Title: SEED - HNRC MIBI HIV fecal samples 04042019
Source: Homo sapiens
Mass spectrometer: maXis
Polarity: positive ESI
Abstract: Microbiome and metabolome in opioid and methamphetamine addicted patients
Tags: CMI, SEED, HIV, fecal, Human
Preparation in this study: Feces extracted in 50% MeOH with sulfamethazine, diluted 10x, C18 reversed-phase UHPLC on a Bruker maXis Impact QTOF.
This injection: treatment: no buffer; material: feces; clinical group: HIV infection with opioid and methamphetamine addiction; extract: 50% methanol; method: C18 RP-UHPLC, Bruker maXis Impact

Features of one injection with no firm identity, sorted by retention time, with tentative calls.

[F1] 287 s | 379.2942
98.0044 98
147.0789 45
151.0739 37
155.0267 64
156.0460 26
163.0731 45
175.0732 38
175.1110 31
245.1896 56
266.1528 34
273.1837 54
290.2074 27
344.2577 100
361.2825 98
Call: Tentative composition C22H39N2O3+. This scan alone may not settle the call.
Annotated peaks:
  147.0789 C10H11O+
  151.0739 C9H11O2+
  163.0731 C10H11O2+
  175.0732 C11H11O2+
  175.1110 C12H15O+
  245.1896 C17H25O+
  290.2074 C18H28NO2+ (C4H11NO lost)
  344.2577 C22H34NO2+ (H2O + NH3 lost)
  361.2825 C22H37N2O2+ (H2O lost)

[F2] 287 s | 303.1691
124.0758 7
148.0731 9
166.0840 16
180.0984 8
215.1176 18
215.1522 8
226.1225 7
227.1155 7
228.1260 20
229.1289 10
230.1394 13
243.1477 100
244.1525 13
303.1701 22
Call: Precursor loses C2H4O2 to 243.1477. Low-mass fragments fit 124.0758 C7H10NO+. Formula: undetermined. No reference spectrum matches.

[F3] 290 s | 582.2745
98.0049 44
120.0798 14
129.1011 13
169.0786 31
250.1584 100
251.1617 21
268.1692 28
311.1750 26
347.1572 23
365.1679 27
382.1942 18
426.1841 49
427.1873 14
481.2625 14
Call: [M+H]+ of C30H39N5O5S; best candidate, uncertain: CNC(=O)NC(C(=O)NC(Cc1ccccc1)CC(O)C(Cc1ccccc1)NC(=O)OCc1cncs1)C(C)C. Likely class: Carboxylic acids and derivatives.
Annotated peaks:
  98.0049 C4H4NS+
  120.0798 C8H10N+
  129.1011 C6H13N2O+
  169.0786 C8H13N2S+
  347.1572 C18H23N2O5+
  382.1942 C22H28N3OS+
  426.1841 C28H28NOS+
  481.2625 C28H37N2O5+
Candidates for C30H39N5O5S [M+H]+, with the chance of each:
  CNC(=O)NC(C(=O)NC(Cc1ccccc1)CC(O)C(Cc1ccccc1)NC(=O)OCc1cncs1)C(C)C: 65%
  none of these: 35%

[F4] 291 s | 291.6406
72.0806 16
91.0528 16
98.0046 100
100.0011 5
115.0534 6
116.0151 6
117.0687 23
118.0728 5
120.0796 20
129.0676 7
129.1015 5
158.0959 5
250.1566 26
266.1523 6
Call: Low-mass fragments fit 72.0806 C4H10N+. Formula: undetermined. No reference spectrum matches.

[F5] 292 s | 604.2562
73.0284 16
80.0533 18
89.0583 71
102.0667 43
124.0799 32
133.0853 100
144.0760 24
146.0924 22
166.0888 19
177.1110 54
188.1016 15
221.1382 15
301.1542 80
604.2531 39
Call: [M+Na]+ of C30H39N5O5S; best candidate, uncertain: CNC(=O)NC(C(=O)NC(Cc1ccccc1)CC(O)C(Cc1ccccc1)NC(=O)OCc1cncs1)C(C)C. Likely class: Carboxylic acids and derivatives. This ion alone may not settle the call.
Annotated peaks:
  73.0284 C3H5O2+
  146.0924 C8H13NNa+
  166.0888 C6H16NO2S+
  604.2531 C30H39N5NaO5S+ (precursor)

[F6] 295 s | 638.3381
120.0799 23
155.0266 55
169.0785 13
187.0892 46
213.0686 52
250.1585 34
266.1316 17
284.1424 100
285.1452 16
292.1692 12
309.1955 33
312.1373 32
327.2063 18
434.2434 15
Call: Ion C34H48N5O5S+, likely [M+H]+ of C34H47N5O5S; structure open.
Annotated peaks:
  120.0799 C8H10N+
  155.0266 C6H7N2OS+
  169.0785 C8H13N2S+
  187.0892 C8H15N2OS+
  292.1692 C17H26NOS+
Candidates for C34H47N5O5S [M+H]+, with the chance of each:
  CC(=O)NC(Cc1ccccc1)C(O)CC(Cc1ccccc1)NC(=O)C(NC(=O)N(C)Cc1csc(C(C)(C)O)n1)C(C)C (in silico): 12%
  CC(=O)NC(Cc1ccccc1)CC(O)C(Cc1ccccc1)NC(=O)C(NC(=O)N(C)Cc1csc(C(C)(C)O)n1)C(C)C (in silico): 4%
  none of these: 84%

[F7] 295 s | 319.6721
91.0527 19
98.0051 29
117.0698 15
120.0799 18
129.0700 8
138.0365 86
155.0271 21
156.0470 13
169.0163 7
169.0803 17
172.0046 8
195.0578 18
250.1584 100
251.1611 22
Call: Low-mass fragments fit 117.0698 C9H9+. Formula: undetermined. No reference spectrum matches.

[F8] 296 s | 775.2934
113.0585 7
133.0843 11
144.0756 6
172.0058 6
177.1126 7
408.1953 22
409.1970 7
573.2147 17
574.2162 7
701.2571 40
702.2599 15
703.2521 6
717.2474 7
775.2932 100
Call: Formula: undetermined. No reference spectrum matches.

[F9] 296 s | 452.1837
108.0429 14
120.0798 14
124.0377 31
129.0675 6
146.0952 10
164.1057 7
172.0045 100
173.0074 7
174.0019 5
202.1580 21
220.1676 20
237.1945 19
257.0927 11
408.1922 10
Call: Tentative composition C21H30N3O6S+. Likely class: Benzene and substituted derivatives.
Annotated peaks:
  108.0429 C6H6NO+
  120.0798 C8H10N+
  124.0377 C6H6NO2+
  129.0675 C10H9+
  146.0952 C10H12N+
  164.1057 C10H14NO+
  172.0045 C6H6NO3S+
  174.0019 C5H4NO6+
  202.1580 C14H20N+
  220.1676 C14H22NO+
  237.1945 C14H25N2O+
  408.1922 C20H30N3O4S+ (CO2 lost)

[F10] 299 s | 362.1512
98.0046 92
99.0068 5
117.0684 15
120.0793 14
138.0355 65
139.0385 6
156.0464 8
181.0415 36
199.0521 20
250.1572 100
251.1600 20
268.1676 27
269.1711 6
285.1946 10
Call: Low-mass fragments fit 120.0793 C8H10N+, 117.0684 C9H9+. Formula: undetermined. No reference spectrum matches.

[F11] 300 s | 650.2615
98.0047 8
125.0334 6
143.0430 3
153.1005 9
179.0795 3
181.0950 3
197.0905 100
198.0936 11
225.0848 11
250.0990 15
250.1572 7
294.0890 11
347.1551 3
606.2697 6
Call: Ion C33H40N5O7S+, likely [M+H]+ of C33H39N5O7S; structure open.
Annotated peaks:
  98.0047 C4H4NS+
  125.0334 C5H5N2O2+
  153.1005 C8H13N2O+
  197.0905 C9H13N2O3+
  225.0848 C10H13N2O4+
  250.0990 C12H16N3OS+
  606.2697 C32H40N5O5S+ (CO2 lost)

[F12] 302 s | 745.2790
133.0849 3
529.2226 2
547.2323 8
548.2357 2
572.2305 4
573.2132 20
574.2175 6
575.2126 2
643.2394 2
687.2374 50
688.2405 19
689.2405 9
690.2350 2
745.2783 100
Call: Tentative composition C36H46N6NaO6S2+.

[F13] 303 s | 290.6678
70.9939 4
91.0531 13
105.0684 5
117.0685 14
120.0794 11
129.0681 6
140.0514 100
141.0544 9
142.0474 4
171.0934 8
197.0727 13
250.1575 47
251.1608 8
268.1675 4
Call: Formula: undetermined. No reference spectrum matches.

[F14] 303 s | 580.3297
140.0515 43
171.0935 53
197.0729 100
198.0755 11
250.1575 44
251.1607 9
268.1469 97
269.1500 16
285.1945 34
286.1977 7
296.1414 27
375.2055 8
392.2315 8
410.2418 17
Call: [M+H]+ of C32H45N5O3S; a weak lead is CC(C)c1nc(CN(C)C(=O)NC(C(=O)NC(Cc2ccccc2)CC(O)C(N)Cc2ccccc2)C(C)C)cs1 or something close to it.
Annotated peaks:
  140.0515 C7H10NS+
  171.0935 C8H15N2S+
  197.0729 C9H13N2OS+
  285.1945 C18H25N2O+
Candidates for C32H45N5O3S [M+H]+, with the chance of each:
  CC(C)c1nc(CN(C)C(=O)NC(C(=O)NC(Cc2ccccc2)CC(O)C(N)Cc2ccccc2)C(C)C)cs1: 48%
  none of these: 52%

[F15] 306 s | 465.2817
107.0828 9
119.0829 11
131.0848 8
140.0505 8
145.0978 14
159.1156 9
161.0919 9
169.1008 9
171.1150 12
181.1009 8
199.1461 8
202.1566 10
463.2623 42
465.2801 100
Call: Tentative composition C26H41O7+.

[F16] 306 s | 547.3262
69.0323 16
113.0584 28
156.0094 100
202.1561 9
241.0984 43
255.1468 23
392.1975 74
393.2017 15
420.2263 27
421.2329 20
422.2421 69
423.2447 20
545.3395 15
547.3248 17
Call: Tentative composition C32H43N4O4+. This scan alone may not settle the call.
Annotated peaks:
  69.0323 C4H5O+
  113.0584 C6H9O2+
  202.1561 C14H20N+
  241.0984 C19H13+
  255.1468 C16H19N2O+
  392.1975 C25H28O4+•
  421.2329 C27H33O4+
  547.3248 C32H43N4O4+ (precursor)

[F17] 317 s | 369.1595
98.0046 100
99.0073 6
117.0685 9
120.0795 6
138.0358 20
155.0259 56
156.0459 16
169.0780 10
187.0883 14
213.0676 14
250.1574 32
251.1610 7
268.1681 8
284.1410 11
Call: Low-mass fragments fit 120.0795 C8H10N+, 117.0685 C9H9+. Formula: undetermined. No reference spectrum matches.

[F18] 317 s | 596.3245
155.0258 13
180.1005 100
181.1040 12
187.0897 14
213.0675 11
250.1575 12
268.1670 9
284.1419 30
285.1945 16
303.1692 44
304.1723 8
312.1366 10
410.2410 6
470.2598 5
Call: [M+H]+ of C32H45N5O4S; best candidate, uncertain: CC(C)C(NC(=O)N(C)Cc1csc(C(C)(C)O)n1)C(=O)NC(Cc1ccccc1)CC(O)C(N)Cc1ccccc1.
Annotated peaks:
  155.0258 C6H7N2OS+
  180.1005 C10H14NO2+
  285.1945 C18H25N2O+
  470.2598 C30H36N3S+
Candidates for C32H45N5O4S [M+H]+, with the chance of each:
  CC(C)C(NC(=O)N(C)Cc1csc(C(C)(C)O)n1)C(=O)NC(Cc1ccccc1)CC(O)C(N)Cc1ccccc1: 70%
  none of these: 30%

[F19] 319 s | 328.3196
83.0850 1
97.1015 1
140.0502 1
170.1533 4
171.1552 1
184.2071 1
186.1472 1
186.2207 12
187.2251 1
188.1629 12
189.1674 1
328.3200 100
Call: Ion C20H42NO2+, likely [M]+ of C20H42NO2; structure open.
Annotated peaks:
  83.0850 C6H11+
  97.1015 C7H13+
  170.1533 C10H20NO+
  186.1472 C10H20NO2+
  186.2207 C12H28N+
  188.1629 C10H22NO2+
  328.3200 C20H42NO2+ (precursor)
Candidates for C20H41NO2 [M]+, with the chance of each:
  8-[decyl(dimethyl)azaniumyl]octanoate, CCCCCCCCCC[N+](C)(C)CCCCCCCC(=O)[O-]: 18%
  none of these: 82%

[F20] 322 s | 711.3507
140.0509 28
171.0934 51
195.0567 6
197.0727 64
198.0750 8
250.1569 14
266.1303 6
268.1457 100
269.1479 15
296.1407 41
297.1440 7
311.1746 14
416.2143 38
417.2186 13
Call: Ion C36H51N6O7S+, likely [M+H]+ of C36H50N6O7S; structure open. Likely class: Carboxylic acids and derivatives.
Annotated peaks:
  140.0509 C7H10NS+
  171.0934 C8H15N2S+
  195.0567 C9H11N2OS+
  197.0727 C9H13N2OS+
  268.1457 C13H22N3OS+

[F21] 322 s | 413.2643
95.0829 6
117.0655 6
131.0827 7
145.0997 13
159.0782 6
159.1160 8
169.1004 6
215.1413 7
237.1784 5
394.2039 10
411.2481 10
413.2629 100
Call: Tentative composition C24H38NaO4+.
Annotated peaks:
  145.0997 C11H13+
  159.0782 C11H11O+
  159.1160 C12H15+
  169.1004 C13H13+
  215.1413 C15H19O+
  413.2629 C24H38NaO4+ (precursor)
Candidates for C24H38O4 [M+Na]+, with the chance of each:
  CC(=O)OC1CC=C(C)CCC(C(C)CCC=C(C)C)C(OC(C)=O)C=C1C: 17%
  Apocholic acid, CC(CCC(=O)O)C1CCC2=C3CCC4CC(O)CCC4(C)C3CC(O)C21C: 8%
  none of these: 75%

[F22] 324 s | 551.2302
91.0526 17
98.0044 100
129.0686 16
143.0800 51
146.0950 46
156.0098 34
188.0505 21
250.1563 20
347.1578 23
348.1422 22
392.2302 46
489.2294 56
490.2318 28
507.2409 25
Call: [M+H]+ of C29H34N4O5S; best candidate, uncertain: CC(C)C1NC(=O)N(C(Cc2ccccc2)CC(O)C(Cc2ccccc2)NC(=O)OCc2cncs2)C1=O.
Annotated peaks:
  91.0526 C7H7+
  98.0044 C4H4NS+
  129.0686 C10H9+
  143.0800 C6H11N2O2+
  146.0950 C10H12N+
  156.0098 C6H6NO2S+
  188.0505 C11H10NS+
  392.2302 C24H30N3O2+
  489.2294 C28H33N4O2S+ (CH2O3 lost)
  507.2409 C28H35N4O3S+ (CO2 lost)
Candidates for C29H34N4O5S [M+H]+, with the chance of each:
  CC(C)C1NC(=O)N(C(Cc2ccccc2)CC(O)C(Cc2ccccc2)NC(=O)OCc2cncs2)C1=O: 68%
  CC(C)C1NC(=O)N(C(Cc2ccccc2)CC(O)C(Cc2ccccc2)N(Cc2cncs2)C(=O)O)C1=O: 5%
  none of these: 27%

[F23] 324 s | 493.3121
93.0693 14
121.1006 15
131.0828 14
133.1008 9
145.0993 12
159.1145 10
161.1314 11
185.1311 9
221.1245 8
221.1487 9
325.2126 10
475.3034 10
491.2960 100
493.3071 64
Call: Low-mass fragments fit 161.1314 C12H17+, 133.1008 C10H13+, 121.1006 C9H13+, 93.0693 C7H9+. Formula: undetermined. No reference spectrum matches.

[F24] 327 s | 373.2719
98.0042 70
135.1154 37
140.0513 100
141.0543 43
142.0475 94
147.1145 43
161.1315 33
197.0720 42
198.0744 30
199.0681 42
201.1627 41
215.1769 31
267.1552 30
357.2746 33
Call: Low-mass fragments fit 161.1315 C12H17+, 135.1154 C10H15+. Formula: undetermined. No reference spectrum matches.

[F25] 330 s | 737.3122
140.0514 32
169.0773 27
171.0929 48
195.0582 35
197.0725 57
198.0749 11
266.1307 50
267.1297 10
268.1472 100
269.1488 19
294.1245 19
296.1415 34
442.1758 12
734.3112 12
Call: Ion C37H49N6O6S2+, likely [M+H]+ of C37H48N6O6S2; structure open. Likely class: Carboxylic acids and derivatives.
Annotated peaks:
  140.0514 C7H10NS+
  169.0773 C8H13N2S+
  171.0929 C8H15N2S+
  197.0725 C9H13N2OS+
Candidates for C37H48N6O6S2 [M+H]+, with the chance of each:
  Hydroxy Ritonavir, CC(C)C(NC(=O)N(C)Cc1csc(C(C)(C)O)n1)C(=O)NC(Cc1ccccc1)CC(O)C(Cc1ccccc1)NC(=O)OCc1cncs1: 8%
  CC(C)c1nc(CN(C)C(=O)NC(C(=O)NC(Cc2ccccc2)CC(O)C(Cc2ccccc2)NC(=O)OOCc2cncs2)C(C)C)cs1: 6%
  none of these: 86%

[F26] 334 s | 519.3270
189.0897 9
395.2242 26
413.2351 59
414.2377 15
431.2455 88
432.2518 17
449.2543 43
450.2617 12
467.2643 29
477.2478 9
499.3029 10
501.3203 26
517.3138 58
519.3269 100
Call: Tentative composition C28H48NaO7+. This scan alone may not settle the call.

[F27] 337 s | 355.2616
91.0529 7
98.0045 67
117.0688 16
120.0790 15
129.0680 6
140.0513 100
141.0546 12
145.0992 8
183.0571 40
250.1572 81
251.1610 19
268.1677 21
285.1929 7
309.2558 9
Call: Low-mass fragments fit 117.0688 C9H9+, 91.0529 C7H7+. Formula: undetermined. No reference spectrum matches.

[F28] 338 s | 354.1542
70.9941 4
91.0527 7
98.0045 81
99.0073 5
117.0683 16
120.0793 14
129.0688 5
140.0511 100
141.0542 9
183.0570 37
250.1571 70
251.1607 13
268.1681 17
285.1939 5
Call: Low-mass fragments fit 129.0688 C10H9+, 120.0793 C8H10N+, 117.0683 C9H9+. Formula: undetermined. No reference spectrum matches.

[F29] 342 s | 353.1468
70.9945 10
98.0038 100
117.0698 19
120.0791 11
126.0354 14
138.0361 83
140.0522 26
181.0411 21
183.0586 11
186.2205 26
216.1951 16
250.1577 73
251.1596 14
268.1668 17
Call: Low-mass fragments fit 117.0698 C9H9+. Formula: undetermined. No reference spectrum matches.
